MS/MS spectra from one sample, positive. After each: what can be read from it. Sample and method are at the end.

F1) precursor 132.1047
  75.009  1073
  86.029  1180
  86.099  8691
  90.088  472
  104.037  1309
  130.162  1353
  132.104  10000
Losses from the precursor: CH2O2 to 86.099. Low-mass fragments fit 86.099 C5H12N+. Possible markers: 86.099 (leucine or isoleucine immonium). RT = 8.2 min

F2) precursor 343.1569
  87.082  778 C5H11O+
  89.886  837
  105.035  4126 C7H5O+
  111.120  661
  127.165  969
  153.090  955
  161.095  793
  163.078  10000 C10H11O2+
  164.080  1615
  185.162  807
  223.178  837
  225.188  793
  241.253  911
  267.125  822 C14H19O5+ loss of C6H4
  281.245  632
  299.112  837
  307.197  632
  327.204  734
  341.196  720
  341.268  955
  341.295  676
  341.302  969
[M+H]+ of C20H22O5; probably Di(propylene glycol) dibenzoate, CC(COCC(C)OC(=O)c1ccccc1)OC(=O)c1ccccc1 or a near isomer. Class: Benzene and substituted derivatives. (p = 0.74). RT = 8.2 min.
Chance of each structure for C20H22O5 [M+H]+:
- Di(propylene glycol) dibenzoate, CC(COCC(C)OC(=O)c1ccccc1)OC(=O)c1ccccc1 43%
- 2-(2-benzoyloxypropoxy)propyl benzoate, CC(COC(=O)c1ccccc1)OCC(C)OC(=O)c1ccccc1 8%
- 3-(3-benzoyloxypropoxy)propyl benzoate, O=C(OCCCOCCCOC(=O)c1ccccc1)c1ccccc1 6%
- other 43%

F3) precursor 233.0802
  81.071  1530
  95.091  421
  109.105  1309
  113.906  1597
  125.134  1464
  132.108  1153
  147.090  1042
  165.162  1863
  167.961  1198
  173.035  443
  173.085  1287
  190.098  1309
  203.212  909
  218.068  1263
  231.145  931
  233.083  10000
Low-mass fragments fit 81.071 C6H9+. RT = 7.9 min

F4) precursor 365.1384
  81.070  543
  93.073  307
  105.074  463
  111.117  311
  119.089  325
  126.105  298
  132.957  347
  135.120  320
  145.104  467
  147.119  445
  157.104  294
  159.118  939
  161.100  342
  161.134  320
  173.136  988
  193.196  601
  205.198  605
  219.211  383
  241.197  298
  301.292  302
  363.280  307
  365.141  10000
Best ion formula, uncertain: C20H22NaO5+. This ion alone may not settle the call. RT = 8.0 min

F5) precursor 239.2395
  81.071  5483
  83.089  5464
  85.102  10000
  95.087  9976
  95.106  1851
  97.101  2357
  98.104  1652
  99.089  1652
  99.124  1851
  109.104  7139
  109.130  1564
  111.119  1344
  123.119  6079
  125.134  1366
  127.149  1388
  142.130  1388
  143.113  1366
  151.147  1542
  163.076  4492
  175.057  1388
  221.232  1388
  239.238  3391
Tentatively Palmitic acid, CCCCCCCCCCCCCCCC(=O)O or a related isomer (C16H32O2, [M+H-H2O]+). RT = 7.7 min

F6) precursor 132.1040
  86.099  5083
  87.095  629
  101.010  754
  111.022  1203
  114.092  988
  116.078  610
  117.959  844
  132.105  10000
Losses from the precursor: H2O to 114.092, CH2O2 to 86.099. Low-mass fragments fit 86.099 C5H12N+. Possible markers: 86.099 (leucine or isoleucine immonium). Ranked ion formulas (unconfirmed): C6H14NO2+ 0.48. RT = 7.6 min

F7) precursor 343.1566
  83.086  735 C6H11+
  105.036  4260 C7H5O+
  149.131  606
  162.797  616
  163.078  10000 C10H11O2+
  163.155  635
  164.081  1162
  164.101  854
  239.236  745
  240.239  616
  263.241  606
  279.232  904
  281.255  656
  281.291  586
  283.266  3723
  283.329  616
  300.671  675
  301.175  586
  323.186  695
  325.271  1539
  340.321  586
  341.267  745
[M+H]+ of C20H22O5; probably Di(propylene glycol) dibenzoate, CC(COCC(C)OC(=O)c1ccccc1)OC(=O)c1ccccc1 or a near isomer. Class: Benzene and substituted derivatives. (p = 0.74). RT = 7.7 min.
Chance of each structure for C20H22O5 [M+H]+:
- Di(propylene glycol) dibenzoate, CC(COCC(C)OC(=O)c1ccccc1)OC(=O)c1ccccc1 43%
- 2-(2-benzoyloxypropoxy)propyl benzoate, CC(COC(=O)c1ccccc1)OCC(C)OC(=O)c1ccccc1 7%
- 3-(3-benzoyloxypropoxy)propyl benzoate, O=C(OCCCOCCCOC(=O)c1ccccc1)c1ccccc1 7%
- other 43%

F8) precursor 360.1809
  95.090  646
  97.099  508
  105.035  1534 C7H5O+
  125.098  392
  149.061  529 C9H9O2+
  149.139  476
  163.078  10000 C10H11O2+
  164.083  1143
  164.978  402
  183.106  487
  197.118  508 C11H17O3+
  226.170  476
  255.241  698
  267.282  646
  276.280  582
  282.126  476
  292.184  392
  295.270  677
  337.014  466
  341.308  476
  344.164  392
  358.381  508
Best ion formula, uncertain: C20H26NO5+. (p = 0.57). RT = 8.2 min

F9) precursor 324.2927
  85.102  1948 C6H13+
  97.105  4089
  107.087  1959 C8H11+
  111.118  1755 C8H15+
  115.079  1654
  135.121  1970
  153.131  2264
  164.153  1766
  167.147  1620
  171.139  1699 C10H19O2+
  181.162  1552 C12H21O+
  185.154  1755 C11H21O2+
  191.181  2231 C14H23+
  195.175  1801 C13H23O+
  213.187  1732 C13H25O2+
  227.202  2129 C14H27O2+ loss of C6H11N
  247.245  4915 C18H31+ loss of C2H7NO2
  265.256  7554 C18H33O+ loss of C2H5NO
  266.258  1993
  279.233  1654 C18H31O2+ loss of C2H7N
  283.266  10000 C18H35O2+ loss of C2H3N
  284.267  1721
Best ion formula, uncertain: C20H38NO2+. (p = 0.64). RT = 7.8 min

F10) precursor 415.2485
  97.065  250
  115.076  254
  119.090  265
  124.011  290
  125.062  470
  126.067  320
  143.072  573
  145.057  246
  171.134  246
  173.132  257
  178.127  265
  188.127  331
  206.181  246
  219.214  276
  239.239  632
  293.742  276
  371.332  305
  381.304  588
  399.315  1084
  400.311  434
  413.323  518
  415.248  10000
No annotation. RT = 7.8 min

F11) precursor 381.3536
  81.072  401 C6H9+
  85.104  488
  95.089  627
  107.088  793 C8H11+
  109.104  397
  123.117  432 C9H15+
  125.136  1087
  131.087  516 C10H11+
  133.104  814
  137.134  428 C10H17+
  145.104  1512 C11H13+
  147.119  571 C11H15+
  159.120  1960 C12H15+
  161.131  377
  173.133  389 C13H17+
  185.136  393 C14H17+
  187.150  460 C14H19+
  199.150  492 C15H19+
  235.242  349 C17H31+
  255.213  754 C19H27+
  261.262  817 C19H33+
  381.353  10000 precursor
Best ion formula, uncertain: C28H45+. A better scan would help confirm this. (p = 0.81). RT = 8.2 min

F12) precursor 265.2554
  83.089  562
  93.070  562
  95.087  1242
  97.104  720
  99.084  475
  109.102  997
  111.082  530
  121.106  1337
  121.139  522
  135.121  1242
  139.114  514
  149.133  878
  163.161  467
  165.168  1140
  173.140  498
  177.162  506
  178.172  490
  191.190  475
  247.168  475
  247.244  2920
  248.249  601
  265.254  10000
Likely the lipid FA 18:1 (C18H34O2, [M+H-H2O]+). RT = 7.8 min

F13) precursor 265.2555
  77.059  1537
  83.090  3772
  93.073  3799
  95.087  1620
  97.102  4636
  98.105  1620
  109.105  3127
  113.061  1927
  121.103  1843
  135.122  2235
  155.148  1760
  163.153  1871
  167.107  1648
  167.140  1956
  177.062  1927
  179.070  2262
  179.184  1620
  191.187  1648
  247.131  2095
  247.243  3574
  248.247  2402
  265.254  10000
C18H33O+; most likely C18H34O2 as [M+H-H2O]+. No structure assigned. Much of the strong signal is not assigned to this ion. RT = 7.8 min

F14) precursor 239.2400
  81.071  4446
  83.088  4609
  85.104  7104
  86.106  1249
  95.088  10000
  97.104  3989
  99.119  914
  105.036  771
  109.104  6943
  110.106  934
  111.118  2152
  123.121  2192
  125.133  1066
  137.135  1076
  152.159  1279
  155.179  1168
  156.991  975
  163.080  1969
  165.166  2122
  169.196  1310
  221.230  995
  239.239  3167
Best ion formula, uncertain: C16H31O+. RT = 7.7 min

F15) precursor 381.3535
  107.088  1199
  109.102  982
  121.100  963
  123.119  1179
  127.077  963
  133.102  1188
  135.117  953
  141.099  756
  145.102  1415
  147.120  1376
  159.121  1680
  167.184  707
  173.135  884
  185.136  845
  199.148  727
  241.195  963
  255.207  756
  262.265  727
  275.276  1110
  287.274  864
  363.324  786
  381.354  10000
Best ion formula, uncertain: C28H45+. A better scan would help confirm this. RT = 8.2 min

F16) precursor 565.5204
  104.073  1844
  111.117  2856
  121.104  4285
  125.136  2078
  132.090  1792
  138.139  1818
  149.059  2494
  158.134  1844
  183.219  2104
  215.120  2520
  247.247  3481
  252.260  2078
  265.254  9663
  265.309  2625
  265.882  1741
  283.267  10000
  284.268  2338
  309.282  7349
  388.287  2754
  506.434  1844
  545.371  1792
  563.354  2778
Best ion formula, uncertain: C36H69O4+. RT = 7.8 min

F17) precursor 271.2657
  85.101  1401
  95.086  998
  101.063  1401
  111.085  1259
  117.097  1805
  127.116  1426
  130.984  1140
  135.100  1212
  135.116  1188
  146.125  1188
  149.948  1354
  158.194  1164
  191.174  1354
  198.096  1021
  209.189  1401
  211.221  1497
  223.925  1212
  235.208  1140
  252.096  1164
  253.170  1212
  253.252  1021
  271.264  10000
Best ion formula, uncertain: C17H35O2+. RT = 7.9 min

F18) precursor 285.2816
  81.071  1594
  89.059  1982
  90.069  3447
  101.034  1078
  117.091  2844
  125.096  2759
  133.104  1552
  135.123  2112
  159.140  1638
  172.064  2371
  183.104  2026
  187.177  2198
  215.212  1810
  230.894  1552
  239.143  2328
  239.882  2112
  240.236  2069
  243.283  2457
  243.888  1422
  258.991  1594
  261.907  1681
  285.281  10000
Best ion formula, uncertain: C18H37O2+. A better scan would help confirm this. RT = 8.3 min

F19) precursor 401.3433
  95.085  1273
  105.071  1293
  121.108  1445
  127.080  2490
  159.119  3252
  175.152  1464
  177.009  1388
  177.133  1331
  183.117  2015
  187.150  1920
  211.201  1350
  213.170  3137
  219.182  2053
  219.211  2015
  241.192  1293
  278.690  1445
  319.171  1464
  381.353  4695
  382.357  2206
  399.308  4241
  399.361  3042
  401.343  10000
Best ion formula, uncertain: C27H45O2+. Much of the strong signal is not assigned to this ion. RT = 8.2 min

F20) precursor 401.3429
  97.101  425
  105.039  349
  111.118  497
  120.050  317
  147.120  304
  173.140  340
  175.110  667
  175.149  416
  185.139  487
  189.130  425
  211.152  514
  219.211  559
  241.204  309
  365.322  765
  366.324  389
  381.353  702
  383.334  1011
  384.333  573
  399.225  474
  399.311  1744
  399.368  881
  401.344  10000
Best ion formula, uncertain: C27H45O2+. RT = 8.2 min

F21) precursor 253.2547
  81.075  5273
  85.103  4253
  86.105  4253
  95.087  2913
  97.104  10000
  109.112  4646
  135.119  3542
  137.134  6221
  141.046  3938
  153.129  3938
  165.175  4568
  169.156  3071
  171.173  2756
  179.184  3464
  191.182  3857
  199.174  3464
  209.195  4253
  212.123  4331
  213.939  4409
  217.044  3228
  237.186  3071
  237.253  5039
Best ion formula, uncertain: C17H33O+. Much of the strong signal is not assigned to this ion. RT = 7.9 min

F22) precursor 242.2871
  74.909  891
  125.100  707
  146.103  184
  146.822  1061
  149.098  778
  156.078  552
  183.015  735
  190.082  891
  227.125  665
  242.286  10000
Best ion formula, uncertain: C16H36N+. A better scan would help confirm this. RT = 7.8 min

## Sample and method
Species: Homo sapiens
MS platform: maXis
Study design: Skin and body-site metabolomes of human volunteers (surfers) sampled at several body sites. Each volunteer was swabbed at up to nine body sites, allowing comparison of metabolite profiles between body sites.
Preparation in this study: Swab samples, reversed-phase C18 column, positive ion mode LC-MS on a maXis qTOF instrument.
Run details: material: skin swab, head; method: C18 column, positive mode, maXis
Data set: Surferbiome Morocco
